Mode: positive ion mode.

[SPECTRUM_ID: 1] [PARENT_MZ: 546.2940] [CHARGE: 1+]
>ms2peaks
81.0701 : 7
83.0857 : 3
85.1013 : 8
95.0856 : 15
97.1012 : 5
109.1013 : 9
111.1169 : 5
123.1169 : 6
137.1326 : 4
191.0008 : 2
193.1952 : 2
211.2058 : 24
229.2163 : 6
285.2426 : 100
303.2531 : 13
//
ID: A weak lead: SQMG 14:0, C23H44O11S, [M+NH4]+. Estimated probability 0.67. It comes off at 602 s.
Peaks:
- 81.0701 = C6H9+
- 85.1013 = C6H13+
- 95.0856 = C7H11+
- 97.1012 = C7H13+
- 109.1013 = C8H13+
- 111.1169 = C8H15+
- 123.1169 = C9H15+
- 211.2058 = C14H27O+
- 229.2163 = C14H29O2+
- 285.2426 = C17H33O3+
- 303.2531 = C17H35O4+

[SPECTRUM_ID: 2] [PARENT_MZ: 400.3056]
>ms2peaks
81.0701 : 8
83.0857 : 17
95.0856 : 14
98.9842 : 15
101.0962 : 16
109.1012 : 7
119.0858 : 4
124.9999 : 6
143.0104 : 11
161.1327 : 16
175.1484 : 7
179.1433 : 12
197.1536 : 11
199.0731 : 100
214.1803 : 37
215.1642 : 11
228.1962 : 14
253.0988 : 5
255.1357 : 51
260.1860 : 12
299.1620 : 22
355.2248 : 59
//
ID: Tentative composition C22H42NO5+. Much of the strong signal is not assigned to this ion. It comes off at 615 s.

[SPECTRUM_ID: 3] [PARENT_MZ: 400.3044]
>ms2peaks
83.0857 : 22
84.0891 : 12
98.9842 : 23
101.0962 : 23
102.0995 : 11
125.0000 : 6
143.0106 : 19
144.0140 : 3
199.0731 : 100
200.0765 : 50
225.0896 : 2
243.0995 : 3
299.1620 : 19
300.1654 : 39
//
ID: By mass alone: 101.0962 C6H13O+, 83.0857 C6H11+. No confident formula. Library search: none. It comes off at 621 s.

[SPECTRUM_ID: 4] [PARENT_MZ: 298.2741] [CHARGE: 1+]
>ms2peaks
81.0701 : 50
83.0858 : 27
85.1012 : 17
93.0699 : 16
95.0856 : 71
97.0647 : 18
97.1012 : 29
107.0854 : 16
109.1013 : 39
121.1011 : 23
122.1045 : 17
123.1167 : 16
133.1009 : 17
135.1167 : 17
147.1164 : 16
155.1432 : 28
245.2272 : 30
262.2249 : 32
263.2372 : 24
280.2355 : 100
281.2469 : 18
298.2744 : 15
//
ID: The ion is C18H36NO2+. Class: Fatty Acyls. Estimated probability 1.00. It comes off at 625 s.
Peaks:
- 81.0701 = C6H9+
- 83.0858 = C6H11+
- 85.1012 = C6H13+
- 93.0699 = C7H9+
- 95.0856 = C7H11+
- 97.0647 = C6H9O+
- 97.1012 = C7H13+
- 107.0854 = C8H11+
- 109.1013 = C8H13+
- 121.1011 = C9H13+
- 123.1167 = C9H15+
- 133.1009 = C10H13+
- 135.1167 = C10H15+
- 147.1164 = C11H15+
- 155.1432 = C10H19O+
- 245.2272 = C18H29+ loss of 2 H2O + NH3
- 263.2372 = C18H31O+ loss of H2O + NH3
- 281.2469 = C18H33O2+ loss of NH3
- 298.2744 = C18H36NO2+ (precursor)

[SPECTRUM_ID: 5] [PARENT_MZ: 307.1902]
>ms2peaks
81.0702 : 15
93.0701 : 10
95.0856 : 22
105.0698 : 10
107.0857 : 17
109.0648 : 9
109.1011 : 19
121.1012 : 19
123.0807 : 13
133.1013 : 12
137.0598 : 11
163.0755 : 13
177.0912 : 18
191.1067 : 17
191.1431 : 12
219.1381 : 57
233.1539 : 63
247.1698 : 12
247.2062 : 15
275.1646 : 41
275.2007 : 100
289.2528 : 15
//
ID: The ion is C18H27O4+. Estimated probability 0.99. It comes off at 629 s.
Peaks:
- 81.0702 = C6H9+
- 93.0701 = C7H9+
- 95.0856 = C7H11+
- 105.0698 = C8H9+
- 107.0857 = C8H11+
- 109.0648 = C7H9O+
- 109.1011 = C8H13+
- 121.1012 = C9H13+
- 123.0807 = C8H11O+
- 133.1013 = C10H13+
- 137.0598 = C8H9O2+
- 163.0755 = C10H11O2+
- 177.0912 = C11H13O2+
- 191.1067 = C12H15O2+
- 191.1431 = C13H19O+
- 219.1381 = C14H19O2+ loss of C4H8O2
- 233.1539 = C15H21O2+ loss of C3H6O2
- 247.1698 = C16H23O2+ loss of C2H4O2
- 275.1646 = C17H23O3+ loss of CH4O

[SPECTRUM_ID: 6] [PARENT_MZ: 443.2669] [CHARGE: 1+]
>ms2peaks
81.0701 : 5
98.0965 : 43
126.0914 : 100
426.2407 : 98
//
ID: Mass differences fit NH3 to 426.2407. Tentative formulas, best first: C27H36N2NaO2+ (score 0.59, explains 100%). If right, neutral C27H36N2O2, [M+Na]+. If C27H36N2NaO2+: assigned ions: 426.2407 C27H33NNaO2+, 126.0914 C7H12NO+, 98.0965 C6H12N+, 81.0701 C6H9+. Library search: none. It comes off at 638 s.

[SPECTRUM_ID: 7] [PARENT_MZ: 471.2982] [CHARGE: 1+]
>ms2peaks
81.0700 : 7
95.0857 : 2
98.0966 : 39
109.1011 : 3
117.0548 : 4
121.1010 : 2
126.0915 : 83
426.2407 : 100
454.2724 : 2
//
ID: Mass differences fit C2H7N to 426.2407. By mass alone: 126.0915 C7H12NO+, 98.0966 C6H12N+, 81.0700 C6H9+. Tentative formulas, best first: C29H40N2NaO2+ (score 0.12, explains 100%); C25H44ClN2O4+ (score 0.09, explains 100%). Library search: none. It comes off at 639 s.

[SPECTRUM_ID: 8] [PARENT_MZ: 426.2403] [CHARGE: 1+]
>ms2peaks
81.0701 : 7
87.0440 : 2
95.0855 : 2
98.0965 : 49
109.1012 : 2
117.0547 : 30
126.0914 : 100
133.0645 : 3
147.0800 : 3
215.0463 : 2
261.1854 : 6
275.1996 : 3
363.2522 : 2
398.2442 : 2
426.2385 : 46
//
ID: Tentative formulas, best first: C22H37NO5P+ (score 0.72, explains 82%). If C22H37NO5P+: fragments: 261.1854 C17H25O2+, 126.0914 C7H12NO+, 98.0965 C6H12N+, 81.0701 C6H9+. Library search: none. It comes off at 639 s.

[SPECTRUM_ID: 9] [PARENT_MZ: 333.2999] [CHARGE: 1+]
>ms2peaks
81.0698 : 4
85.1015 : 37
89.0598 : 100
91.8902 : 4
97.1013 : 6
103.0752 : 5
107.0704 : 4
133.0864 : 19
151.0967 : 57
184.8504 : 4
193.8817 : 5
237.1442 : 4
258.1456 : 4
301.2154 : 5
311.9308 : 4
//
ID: [M+H]+ of C19H40O4; a weak lead is 2-[2-(2-tridecoxyethoxy)ethoxy]ethanol, CCCCCCCCCCCCCOCCOCCOCCO or something close to it. Class: Organooxygen compounds. Estimated probability 0.60. It comes off at 653 s.
Peaks:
- 81.0698 = C6H9+
- 85.1015 = C6H13+
- 97.1013 = C7H13+
- 103.0752 = C5H11O2+
- 107.0704 = C4H11O3+
- 151.0967 = C6H15O4+
Structure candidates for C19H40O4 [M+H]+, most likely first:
- 2-[2-(2-tridecoxyethoxy)ethoxy]ethanol, CCCCCCCCCCCCCOCCOCCOCCO, p=60%
- 2-[2-[2-(11-methyldodecoxy)ethoxy]ethoxy]ethanol, CC(C)CCCCCCCCCCOCCOCCOCCO, p=4%
- something else, p=36%

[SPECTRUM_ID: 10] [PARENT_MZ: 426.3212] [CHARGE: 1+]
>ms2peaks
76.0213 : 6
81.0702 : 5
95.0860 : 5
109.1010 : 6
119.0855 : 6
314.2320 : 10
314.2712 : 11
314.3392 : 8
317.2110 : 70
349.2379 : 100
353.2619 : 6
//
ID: Likely formula C24H40O5 ([M+NH4]+, ion C24H44NO5+). Estimated probability 0.76. It comes off at 660 s.
Peaks:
- 81.0702 = C6H9+
- 95.0860 = C7H11+
- 109.1010 = C8H13+
- 119.0855 = C9H11+
- 314.2320 = C17H32NO4+
- 349.2379 = C21H33O4+ loss of C3H11NO

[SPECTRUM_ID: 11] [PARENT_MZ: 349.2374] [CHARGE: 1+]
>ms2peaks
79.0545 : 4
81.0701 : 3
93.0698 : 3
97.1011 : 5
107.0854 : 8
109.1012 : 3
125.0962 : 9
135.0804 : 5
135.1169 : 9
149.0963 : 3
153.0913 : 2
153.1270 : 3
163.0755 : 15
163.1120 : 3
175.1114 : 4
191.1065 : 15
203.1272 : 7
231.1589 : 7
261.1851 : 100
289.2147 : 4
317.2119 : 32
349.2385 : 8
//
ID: Likely formula C21H32O4 ([M+H]+, ion C21H33O4+). Estimated probability 0.89. It comes off at 665 s.
Peaks:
- 97.1011 = C7H13+
- 107.0854 = C8H11+
- 125.0962 = C8H13O+
- 135.0804 = C9H11O+
- 135.1169 = C10H15+
- 163.0755 = C10H11O2+
- 175.1114 = C12H15O+
- 191.1065 = C12H15O2+
- 203.1272 = C10H19O4+
- 231.1589 = C12H23O4+
- 261.1851 = C17H25O2+ loss of C4H8O2
- 317.2119 = C20H29O3+ loss of CH4O
- 349.2385 = C21H33O4+ (precursor)

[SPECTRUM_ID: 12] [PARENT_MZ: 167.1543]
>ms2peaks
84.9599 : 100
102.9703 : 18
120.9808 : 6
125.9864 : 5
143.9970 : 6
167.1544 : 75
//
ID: Tentative composition C10H19N2+. This spectrum alone may not be enough to confirm it. Much of the strong signal is not assigned to this ion. It comes off at 790 s.

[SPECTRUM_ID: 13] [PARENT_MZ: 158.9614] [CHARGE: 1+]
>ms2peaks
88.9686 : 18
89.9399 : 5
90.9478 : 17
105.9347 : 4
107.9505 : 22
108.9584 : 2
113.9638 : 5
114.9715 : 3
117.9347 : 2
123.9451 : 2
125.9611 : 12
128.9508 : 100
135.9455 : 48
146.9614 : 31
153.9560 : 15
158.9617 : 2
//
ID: Reads as inorganic or metal-containing ion. Estimated probability 0.80. It comes off at 800 s.

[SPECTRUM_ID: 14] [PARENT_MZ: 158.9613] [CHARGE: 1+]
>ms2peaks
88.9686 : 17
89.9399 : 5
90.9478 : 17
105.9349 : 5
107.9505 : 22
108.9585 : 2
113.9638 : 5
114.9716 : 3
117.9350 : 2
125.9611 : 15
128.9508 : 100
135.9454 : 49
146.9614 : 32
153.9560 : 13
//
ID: Reads as inorganic or metal-containing ion. Estimated probability 0.80. It comes off at 805 s.

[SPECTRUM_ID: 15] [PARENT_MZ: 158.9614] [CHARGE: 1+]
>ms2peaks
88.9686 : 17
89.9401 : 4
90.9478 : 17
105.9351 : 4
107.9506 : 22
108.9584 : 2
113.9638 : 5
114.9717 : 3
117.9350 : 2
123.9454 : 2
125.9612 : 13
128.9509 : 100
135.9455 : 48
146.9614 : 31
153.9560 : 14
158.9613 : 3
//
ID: Reads as inorganic or metal-containing ion. Estimated probability 0.80. It comes off at 811 s.

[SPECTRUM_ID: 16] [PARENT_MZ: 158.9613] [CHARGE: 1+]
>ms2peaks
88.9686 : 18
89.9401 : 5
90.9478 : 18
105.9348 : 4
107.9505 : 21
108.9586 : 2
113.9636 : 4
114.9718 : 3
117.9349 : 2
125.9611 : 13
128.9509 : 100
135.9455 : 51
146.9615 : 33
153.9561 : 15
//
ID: Reads as inorganic or metal-containing ion. Estimated probability 0.80. It comes off at 816 s.

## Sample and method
Source given for the study: Ocean Environmental Samples
Mass spectrometer: Q Exactive
Study design: Environmental ocean samples from a plumes and blooms study were profiled by untargeted LC-MS on a Q Exactive. Domoic acid and related standards are included as reference compounds.
Method: Q Exactive LC-MS
Title: 220420 PlumesBlooms EnvMetabOrbi
